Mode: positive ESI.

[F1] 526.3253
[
126.0915 / 4 = C7H12NO+
143.1181 / 4 = C7H15N2O+
161.1287 / 5 = C7H17N2O2+
166.0865 / 100 = C9H12NO2+
167.0899 / 5
168.1021 / 5 = C9H14NO2+
201.1233 / 6 = C9H17N2O3+
243.1344 / 12 = C11H19N2O4+
281.1500 / 19 = C14H21N2O4+
282.1533 / 5
283.1292 / 50 = C13H19N2O5+
284.1331 / 4
309.1446 / 6 = C15H21N2O5+
310.1479 / 4
443.2505 / 11 = C20H35N4O7+ loss of C5H9N
489.2723 / 5
490.2757 / 4
507.2812 / 5
]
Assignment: Tentative composition C25H44N5O7+. RT = 3.6 min

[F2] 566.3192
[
138.0915 / 3
154.0864 / 3
165.1025 / 10 = C9H13N2O+
166.0865 / 100 = C9H12NO2+
167.0898 / 6
183.1130 / 9 = C9H15N2O2+
184.0970 / 3
201.1235 / 10 = C9H17N2O3+
283.1292 / 60 = C13H19N2O5+
284.1326 / 5
483.2455 / 12 = C22H35N4O8+ loss of C5H9N
]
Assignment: Likely formula C27H40N4O8 ([M+NH4]+, ion C27H44N5O8+). A better scan would help confirm this. RT = 3.8 min

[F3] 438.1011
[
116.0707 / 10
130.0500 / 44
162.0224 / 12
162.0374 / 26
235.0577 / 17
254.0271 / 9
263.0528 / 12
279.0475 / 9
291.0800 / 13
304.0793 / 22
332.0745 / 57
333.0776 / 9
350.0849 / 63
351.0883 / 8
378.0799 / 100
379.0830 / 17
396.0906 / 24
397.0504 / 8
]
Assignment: Mass differences fit C2H2O to 396.0906, C2H4O2 to 378.0799. Candidate ion formulas, none certain: C23H20NO6S+ 0.78. The first would be C23H19NO6S as [M+H]+. If C23H20NO6S+: peaks explained: 396.0906 C21H18NO5S+, 378.0799 C21H16NO4S+, 350.0849 C20H16NO3S+, 332.0745 C20H14NO2S+, 304.0793 C19H14NOS+, 279.0475 C17H11O2S+, 263.0528 C17H11OS+, 254.0271 C14H8NO2S+, 235.0577 C16H11S+, 162.0374 C9H8NS+, 162.0224 C5H8NO3S+, 130.0500 C5H8NO3+, 116.0707 C5H10NO2+. RT = 3.7 min

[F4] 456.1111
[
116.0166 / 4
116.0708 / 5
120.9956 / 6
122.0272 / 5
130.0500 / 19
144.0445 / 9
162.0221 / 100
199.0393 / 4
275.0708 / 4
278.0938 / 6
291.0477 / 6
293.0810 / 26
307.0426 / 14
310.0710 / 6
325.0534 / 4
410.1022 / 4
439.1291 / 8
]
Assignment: Candidate ion formulas, none certain: C23H22NO7S+ 0.56. The first would be C23H21NO7S as [M+H]+. If C23H22NO7S+: main product ions: 325.0534 C18H13O4S+, 310.0710 C17H12NO5+, 307.0426 C18H11O3S+, 293.0810 C18H13O4+, 291.0477 C18H11O2S+, 199.0393 C12H7O3+, 162.0221 C5H8NO3S+, 144.0445 C9H6NO+, 130.0500 C5H8NO3+, 122.0272 C3H8NO2S+, 120.9956 C3H5O3S+, 116.0708 C5H10NO2+, 116.0166 C4H6NOS+. RT = 3.8 min

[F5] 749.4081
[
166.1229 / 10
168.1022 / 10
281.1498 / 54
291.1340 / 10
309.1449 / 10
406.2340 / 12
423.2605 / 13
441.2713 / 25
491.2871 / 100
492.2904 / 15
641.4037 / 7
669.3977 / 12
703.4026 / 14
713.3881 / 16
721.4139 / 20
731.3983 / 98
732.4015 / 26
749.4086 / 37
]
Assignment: Mass differences fit H2O to 731.3983, CO to 721.4139, 2 H2O to 713.3881, CH2O2 to 703.4026. Candidate ion formulas, none certain: C45H54FN4O5+ 0.59. The first would be C45H53FN4O5 as [M+H]+. If C45H54FN4O5+: fragment formulas: 731.3983 C45H52FN4O4+, 721.4139 C44H54FN4O4+, 713.3881 C45H50FN4O3+, 703.4026 C44H52FN4O3+, 669.3977 C44H50FN4O+, 641.4037 C43H50FN4+, 491.2871 C34H36FN2+, 441.2713 C30H34FN2+, 423.2605 C21H35N4O5+, 406.2340 C21H32N3O5+, 309.1449 C15H21N2O5+, 291.1340 C15H19N2O4+, 281.1498 C14H21N2O4+, 166.1229 C10H16NO+. RT = 4.2 min

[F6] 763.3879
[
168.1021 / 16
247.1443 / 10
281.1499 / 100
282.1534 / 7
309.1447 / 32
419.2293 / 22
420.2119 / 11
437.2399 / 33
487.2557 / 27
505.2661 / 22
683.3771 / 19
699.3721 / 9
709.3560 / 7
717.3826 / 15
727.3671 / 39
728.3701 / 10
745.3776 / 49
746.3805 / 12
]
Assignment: Mass differences fit H2O to 745.3776, 2 H2O to 727.3671, CH2O2 to 717.3826. By mass alone: 168.1021 C9H14NO2+. RT = 4.2 min

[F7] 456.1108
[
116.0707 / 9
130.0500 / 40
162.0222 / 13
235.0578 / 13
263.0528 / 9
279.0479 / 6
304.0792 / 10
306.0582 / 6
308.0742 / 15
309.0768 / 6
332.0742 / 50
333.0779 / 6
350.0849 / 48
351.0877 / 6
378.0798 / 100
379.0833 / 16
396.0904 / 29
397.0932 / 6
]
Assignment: Mass differences fit C2H4O2 to 396.0904. By mass alone: 130.0500 C5H8NO3+, 116.0707 C5H10NO2+. RT = 3.6 min

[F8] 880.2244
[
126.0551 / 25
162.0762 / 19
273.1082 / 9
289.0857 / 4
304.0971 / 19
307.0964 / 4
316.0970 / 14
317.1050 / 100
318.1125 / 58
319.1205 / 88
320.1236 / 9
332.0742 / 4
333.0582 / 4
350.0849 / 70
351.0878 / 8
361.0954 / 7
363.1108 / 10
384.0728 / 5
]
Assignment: By mass alone: 162.0762 C6H12NO4+, 126.0551 C6H8NO2+. RT = 4.1 min

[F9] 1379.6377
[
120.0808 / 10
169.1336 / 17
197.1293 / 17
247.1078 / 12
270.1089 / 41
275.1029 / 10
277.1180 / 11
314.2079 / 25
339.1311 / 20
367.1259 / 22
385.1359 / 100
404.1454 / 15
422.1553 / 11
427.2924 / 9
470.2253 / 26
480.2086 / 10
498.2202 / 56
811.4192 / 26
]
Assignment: By mass alone: 169.1336 C9H17N2O+, 120.0808 C8H10N+. RT = 4.0 min

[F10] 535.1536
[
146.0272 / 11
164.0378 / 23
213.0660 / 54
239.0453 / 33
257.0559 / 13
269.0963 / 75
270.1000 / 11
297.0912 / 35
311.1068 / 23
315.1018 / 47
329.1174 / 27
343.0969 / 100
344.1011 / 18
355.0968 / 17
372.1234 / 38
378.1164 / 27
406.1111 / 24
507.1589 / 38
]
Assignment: Mass differences fit CO to 507.1589, C5H7NO3 to 406.1111. Candidate ion formulas, none certain: C28H27N2O7S+ 0.39. RT = 3.8 min

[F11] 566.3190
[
116.0708 / 3
154.0865 / 3
165.1025 / 11 = C9H13N2O+
166.0865 / 100 = C9H12NO2+
167.0898 / 5
169.1340 / 5 = C9H17N2O+
183.1130 / 8 = C9H15N2O2+
197.1287 / 8 = C10H17N2O2+
201.1235 / 9 = C9H17N2O3+
227.1756 / 3
255.1707 / 5 = C13H23N2O3+
283.1291 / 57 = C13H19N2O5+
284.1326 / 5
483.2460 / 11 = C22H35N4O8+ loss of C5H9N
]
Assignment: Likely formula C27H40N4O8 ([M+NH4]+, ion C27H44N5O8+). A better scan would help confirm this. RT = 3.7 min

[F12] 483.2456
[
100.0394 / 8 = C4H6NO2+
138.0914 / 4 = C8H12NO+
154.0864 / 11 = C8H12NO2+
165.1025 / 30 = C9H13N2O+
168.1021 / 5 = C9H14NO2+
183.1130 / 21 = C9H15N2O2+
184.0970 / 16 = C9H14NO3+
201.1235 / 16 = C9H17N2O3+
283.1291 / 100 = C13H19N2O5+
284.1328 / 8
483.2468 / 4 = C22H35N4O8+ precursor
]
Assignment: Tentative composition C22H35N4O8+. RT = 3.8 min

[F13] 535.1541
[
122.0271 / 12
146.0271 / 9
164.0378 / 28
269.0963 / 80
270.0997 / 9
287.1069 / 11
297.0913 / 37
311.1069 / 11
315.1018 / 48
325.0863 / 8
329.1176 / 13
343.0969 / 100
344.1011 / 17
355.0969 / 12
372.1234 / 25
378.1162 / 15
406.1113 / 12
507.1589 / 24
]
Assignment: Mass differences fit CO to 507.1589, C5H7NO3 to 406.1113. Candidate ion formulas, none certain: C28H27N2O7S+ 0.12. RT = 3.7 min

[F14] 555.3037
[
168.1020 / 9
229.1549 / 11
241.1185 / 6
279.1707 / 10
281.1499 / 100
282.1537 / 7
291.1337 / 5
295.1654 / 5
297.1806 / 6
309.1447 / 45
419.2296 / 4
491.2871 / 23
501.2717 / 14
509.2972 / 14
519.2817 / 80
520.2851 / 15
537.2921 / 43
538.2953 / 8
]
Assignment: Mass differences fit 2 H2O to 519.2817, 3 H2O to 501.2717, CH2O2 + H2O to 491.2871. By mass alone: 168.1020 C9H14NO2+. Candidate ion formulas, none certain: C26H43N4O9+ 0.10. RT = 3.6 min

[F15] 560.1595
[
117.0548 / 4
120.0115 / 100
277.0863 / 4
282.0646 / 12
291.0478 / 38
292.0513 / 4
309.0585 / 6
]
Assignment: Candidate ion formulas, none certain: C27H30NO10S+ 0.34. RT = 3.7 min

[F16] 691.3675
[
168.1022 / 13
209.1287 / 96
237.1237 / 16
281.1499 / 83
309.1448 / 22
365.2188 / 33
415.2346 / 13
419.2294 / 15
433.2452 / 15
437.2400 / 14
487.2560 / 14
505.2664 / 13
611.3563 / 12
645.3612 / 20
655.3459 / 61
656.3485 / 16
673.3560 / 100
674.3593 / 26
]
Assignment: Mass differences fit H2O to 673.3560, 2 H2O to 655.3459, CH2O2 to 645.3612. By mass alone: 168.1022 C9H14NO2+. RT = 4.0 min

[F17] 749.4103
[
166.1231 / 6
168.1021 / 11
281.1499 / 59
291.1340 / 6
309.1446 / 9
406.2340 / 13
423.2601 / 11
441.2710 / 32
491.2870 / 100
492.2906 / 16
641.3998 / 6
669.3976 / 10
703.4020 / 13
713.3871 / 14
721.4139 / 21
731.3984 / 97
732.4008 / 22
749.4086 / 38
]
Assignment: By mass alone: 168.1021 C9H14NO2+, 166.1231 C10H16NO+. RT = 4.1 min

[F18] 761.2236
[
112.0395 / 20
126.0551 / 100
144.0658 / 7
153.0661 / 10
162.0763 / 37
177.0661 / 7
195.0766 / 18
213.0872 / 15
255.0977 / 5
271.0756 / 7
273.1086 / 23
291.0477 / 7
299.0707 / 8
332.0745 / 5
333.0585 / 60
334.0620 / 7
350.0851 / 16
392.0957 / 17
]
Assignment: By mass alone: 162.0763 C6H12NO4+, 153.0661 C7H9N2O2+, 144.0658 C6H10NO3+, 126.0551 C6H8NO2+, 112.0395 C5H6NO2+. RT = 3.7 min

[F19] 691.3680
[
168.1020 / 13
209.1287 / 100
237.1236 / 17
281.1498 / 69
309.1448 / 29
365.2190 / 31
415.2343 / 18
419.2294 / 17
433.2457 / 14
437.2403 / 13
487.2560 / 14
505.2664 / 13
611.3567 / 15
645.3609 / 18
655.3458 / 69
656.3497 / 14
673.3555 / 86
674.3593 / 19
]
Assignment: Mass differences fit 2 H2O to 655.3458. By mass alone: 168.1020 C9H14NO2+. RT = 4.1 min

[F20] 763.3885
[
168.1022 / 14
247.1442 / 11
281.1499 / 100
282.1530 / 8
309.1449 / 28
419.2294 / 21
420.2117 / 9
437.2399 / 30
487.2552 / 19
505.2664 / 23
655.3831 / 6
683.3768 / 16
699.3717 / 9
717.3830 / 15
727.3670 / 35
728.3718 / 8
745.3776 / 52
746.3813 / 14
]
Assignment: Mass differences fit H2O to 745.3776, 2 H2O to 727.3670, CH2O2 to 717.3830. By mass alone: 168.1022 C9H14NO2+. RT = 4.0 min

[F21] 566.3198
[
138.0916 / 3
154.0865 / 5 = C8H12NO2+
165.1026 / 9 = C9H13N2O+
166.0865 / 100 = C9H12NO2+
167.0896 / 5
183.1130 / 9 = C9H15N2O2+
201.1235 / 11 = C9H17N2O3+
283.1291 / 56 = C13H19N2O5+
284.1327 / 5
483.2458 / 11 = C22H35N4O8+ loss of C5H9N
]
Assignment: Tentative composition C27H44N5O8+. A better scan would help confirm this. RT = 3.7 min

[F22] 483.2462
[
100.0395 / 9 = C4H6NO2+
102.0913 / 3
138.0916 / 5 = C8H12NO+
154.0865 / 12 = C8H12NO2+
165.1024 / 31 = C9H13N2O+
166.0867 / 5 = C9H12NO2+
168.1024 / 6 = C9H14NO2+
183.1132 / 21 = C9H15N2O2+
184.0971 / 16 = C9H14NO3+
201.1236 / 19 = C9H17N2O3+
283.1293 / 100 = C13H19N2O5+
284.1328 / 6
347.1231 / 3
483.2462 / 4 = C22H35N4O8+ precursor
]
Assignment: Tentative composition C22H35N4O8+. RT = 3.9 min

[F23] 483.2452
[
100.0394 / 9 = C4H6NO2+
120.0809 / 5 = C8H10N+
138.0913 / 3
154.0865 / 12 = C8H12NO2+
165.1025 / 29 = C9H13N2O+
166.0865 / 6 = C9H12NO2+
168.1022 / 6 = C9H14NO2+
183.1130 / 20 = C9H15N2O2+
184.0970 / 13 = C9H14NO3+
201.1236 / 17 = C9H17N2O3+
283.1292 / 100 = C13H19N2O5+
284.1328 / 7
483.2512 / 4
]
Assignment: Tentative composition C22H35N4O8+. RT = 3.6 min

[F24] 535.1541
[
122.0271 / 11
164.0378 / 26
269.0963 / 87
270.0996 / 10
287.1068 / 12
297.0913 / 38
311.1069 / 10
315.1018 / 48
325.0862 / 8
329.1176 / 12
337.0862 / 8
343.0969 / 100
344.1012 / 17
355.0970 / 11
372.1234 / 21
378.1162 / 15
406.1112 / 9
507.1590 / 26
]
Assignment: Mass differences fit CO to 507.1590. Candidate ion formulas, none certain: C28H27N2O7S+ 0.23. RT = 3.6 min

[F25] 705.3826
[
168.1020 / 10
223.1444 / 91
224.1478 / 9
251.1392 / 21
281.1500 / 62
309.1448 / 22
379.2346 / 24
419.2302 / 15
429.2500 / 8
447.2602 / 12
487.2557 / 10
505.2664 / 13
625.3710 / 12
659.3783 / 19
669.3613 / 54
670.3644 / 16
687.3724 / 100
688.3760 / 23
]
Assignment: Mass differences fit H2O to 687.3724, 2 H2O to 669.3613, CH2O2 to 659.3783. By mass alone: 168.1020 C9H14NO2+. RT = 4.0 min

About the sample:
Organism or sample type: Streptomyces sp.
MS platform: Q Exactive
Run details: extract: methanol; medium: ISP-2 agar; method: C18 reversed phase, positive mode DDA, Q Exactive; time: 14 days; material: culture extract
Dataset: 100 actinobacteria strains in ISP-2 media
